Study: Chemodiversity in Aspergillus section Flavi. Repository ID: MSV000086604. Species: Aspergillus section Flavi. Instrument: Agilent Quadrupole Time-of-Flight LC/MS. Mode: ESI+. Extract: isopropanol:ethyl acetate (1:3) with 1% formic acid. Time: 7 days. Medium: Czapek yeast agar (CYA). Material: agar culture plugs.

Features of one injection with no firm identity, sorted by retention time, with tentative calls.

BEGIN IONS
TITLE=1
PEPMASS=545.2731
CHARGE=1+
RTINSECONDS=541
130.0634 15
136.0724 22 C6H11NNaO+
144.0797 16 C10H10N+
182.0799 15 C9H12NO3+
184.0574 21 C6H11NNaO4+
184.0709 13 C7H10N3O3+
185.0800 53
219.0537 10
229.1191 9 C13H18NaO2+
238.1217 20 C16H16NO+
240.1381 17 C16H18NO+
281.8693 21
283.1364 14 C10H20N4NaO4+
292.1423 19
297.1572 33 C16H22N2NaO2+
321.1487 16 C21H21O3+
325.1534 50 C19H21N2O3+
327.1101 71 C19H16N2NaO2+
340.1444 11 C22H21NaO2+•
342.1213 20 C19H17N3NaO2+
342.1782 56 C17H25N3NaO3+
356.1347 9 C20H19N3NaO2+ loss of C9H19NO3
372.1700 14
451.7204 10
453.2262 9
481.2239 19
513.2468 100 C28H34N4NaO4+ loss of CH4O
545.2773 11 precursor
END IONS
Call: Best ion formula, uncertain: C29H38N4NaO5+.

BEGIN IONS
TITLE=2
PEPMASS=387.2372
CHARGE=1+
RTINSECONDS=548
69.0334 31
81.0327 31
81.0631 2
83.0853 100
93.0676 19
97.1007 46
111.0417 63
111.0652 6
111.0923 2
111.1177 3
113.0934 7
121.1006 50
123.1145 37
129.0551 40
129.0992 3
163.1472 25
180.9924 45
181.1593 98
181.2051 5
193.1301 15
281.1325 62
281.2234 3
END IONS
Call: By mass alone: 163.1472 C12H19+, 129.0551 C6H9O3+, 121.1006 C9H13+, 97.1007 C7H13+, 83.0853 C6H11+, 69.0334 C4H5O+.

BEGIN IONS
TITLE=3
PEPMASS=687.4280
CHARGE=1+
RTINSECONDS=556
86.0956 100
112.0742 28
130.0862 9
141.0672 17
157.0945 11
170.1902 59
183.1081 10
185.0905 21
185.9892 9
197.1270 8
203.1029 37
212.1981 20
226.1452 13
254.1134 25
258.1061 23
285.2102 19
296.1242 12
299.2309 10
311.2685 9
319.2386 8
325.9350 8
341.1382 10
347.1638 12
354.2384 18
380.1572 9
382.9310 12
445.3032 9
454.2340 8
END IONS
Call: By mass alone: 170.1902 C11H24N+, 130.0862 C6H12NO2+, 86.0956 C5H12N+. Often a marker: 86.0956 (leucine or isoleucine immonium); isomers are possible.

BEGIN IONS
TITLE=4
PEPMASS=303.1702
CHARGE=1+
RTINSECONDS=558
72.0804 12 C4H10N+
105.0690 2
114.0910 20 C6H12NO+ loss of C11H11NO2
134.0964 100 C9H12N+ loss of C8H11NO3
134.1539 1
142.0866 2
END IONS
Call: Best ion formula, uncertain: C17H23N2O3+.

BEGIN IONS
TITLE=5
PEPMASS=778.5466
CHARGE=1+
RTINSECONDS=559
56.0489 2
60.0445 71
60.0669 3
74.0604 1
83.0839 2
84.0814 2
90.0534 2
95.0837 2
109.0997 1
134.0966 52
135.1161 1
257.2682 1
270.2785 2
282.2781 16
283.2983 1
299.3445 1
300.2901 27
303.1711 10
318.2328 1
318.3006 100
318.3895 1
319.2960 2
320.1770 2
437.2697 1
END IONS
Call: By mass alone: 134.0966 C9H12N+, 60.0445 C2H6NO+.

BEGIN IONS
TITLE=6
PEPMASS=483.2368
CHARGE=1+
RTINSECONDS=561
57.0566 11
72.0798 9 C4H10N+
81.0190 10
114.0916 10 C6H12NO+
131.0843 7 C10H11+
132.0794 6
134.0962 11 C9H12N+
136.0733 12 C6H11NNaO+
159.0902 9
164.0663 6
180.0621 5 C7H11NNaO3+
182.0771 21
195.1102 5 C8H16N2NaO2+
202.0828 14 C10H13NNaO2+
207.0494 5 C6H8N4NaO3+
235.1039 56 C10H16N2NaO3+
241.0921 10
250.0966 11 C15H12N3O+
251.1039 8 C15H16NaO2+
252.1074 6
311.1121 7
325.1505 25 C17H22N2NaO3+ loss of C10H10N2
326.1273 5
352.1108 5
377.1587 46
384.2059 23 C25H26N3O+ loss of C2H6NNaO2
391.1775 9
483.2373 100 precursor
END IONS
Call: [M+Na]+ of C27H32N4O3; a weak lead is Aspergillamide E, CC(=O)NC(C(=O)N(C)C(Cc1ccccc1)C(=O)NC=Cc1c[nH]c2ccccc12)C(C)C or something close to it. This ion alone may not settle the call.

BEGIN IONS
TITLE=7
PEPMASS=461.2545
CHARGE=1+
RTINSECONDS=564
55.0539 1
72.0807 19 C4H10N+
105.0692 1
114.0910 14 C6H12NO+
119.0729 7
132.0800 1
134.0966 100 C9H12N+
134.1548 2
135.0996 2
159.0910 3
END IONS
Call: [M+H]+ of C27H32N4O3; a weak lead is Aspergillamide E, CC(=O)NC(C(=O)N(C)C(Cc1ccccc1)C(=O)NC=Cc1c[nH]c2ccccc12)C(C)C or something close to it.
Possible structures for C27H32N4O3 [M+H]+ (probability): Aspergillamide E, CC(=O)NC(C(=O)N(C)C(Cc1ccccc1)C(=O)NC=Cc1c[nH]c2ccccc12)C(C)C, p=0.57; other, p=0.43

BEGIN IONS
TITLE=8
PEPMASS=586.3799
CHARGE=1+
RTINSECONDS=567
71.0851 5 C5H11+
74.0598 12 C3H8NO+
86.0966 35 C5H12N+
96.0784 16
116.0717 5
124.0871 5 C6H10N3+
139.0487 4
140.0681 56 C5H8N4O+•
143.0814 6 C6H11N2O2+
155.1176 4 C8H15N2O+
161.0924 8 C6H13N2O3+
170.1908 100 C11H24N+
171.0756 10 C7H11N2O3+
187.1434 16 C9H19N2O2+
189.0852 4
197.0560 5 C8H9N2O4+
197.1297 8
214.0794 4
215.1375 3
232.1016 4
239.1387 6 C12H19N2O3+
240.0975 16 C10H14N3O4+
257.2204 16
258.1107 7
282.1431 3
284.1598 7 C13H22N3O4+
326.2405 3
410.2653 5
END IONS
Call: Ion C28H52N5O8+, likely [M+H]+ of C28H51N5O8; structure open. This scan alone may not settle the call.
